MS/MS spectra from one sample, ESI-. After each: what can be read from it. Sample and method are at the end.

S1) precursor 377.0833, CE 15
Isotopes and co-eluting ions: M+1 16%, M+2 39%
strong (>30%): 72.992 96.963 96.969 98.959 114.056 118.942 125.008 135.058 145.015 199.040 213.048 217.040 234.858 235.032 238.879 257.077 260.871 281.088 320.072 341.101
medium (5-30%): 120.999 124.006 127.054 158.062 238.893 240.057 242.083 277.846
Unknown. Eluted at 0.8 min.

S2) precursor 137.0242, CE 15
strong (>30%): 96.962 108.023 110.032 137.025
C7H5O3-; most likely C7H6O3 as [M-H]-. No structure assigned. Eluted at 1.4 min.

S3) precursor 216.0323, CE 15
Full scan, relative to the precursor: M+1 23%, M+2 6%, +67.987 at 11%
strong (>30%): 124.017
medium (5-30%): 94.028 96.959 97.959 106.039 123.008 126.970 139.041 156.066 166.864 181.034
C8H10NO4S-; most likely C8H11NO4S as [M-H]-. No structure assigned. Likely class: Organic sulfuric acids and derivatives. This scan alone may not settle the call. Confidence 0.89. Eluted at 1.5 min.
Candidates for C8H11NO4S [M-H]-, with the chance of each: 0.14 Tyramine O-sulfate, NCCc1ccc(OS(=O)(=O)O)cc1; 0.10 m-tyramine sulfate, NCCc1cccc(OS(=O)(=O)O)c1; 0.04 CNCc1cccc(OS(=O)(=O)O)c1 (in silico); 0.72 other
Assigned peaks: 94.028: C5H4NO- (C3H6O3S lost); 96.959: HO4S- (C8H9N lost); 139.041: C7H7O3- (CH3NOS lost); 156.066: C7H10NO3- (COS lost)

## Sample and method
MS platform: Waters SYNAPT G2-S
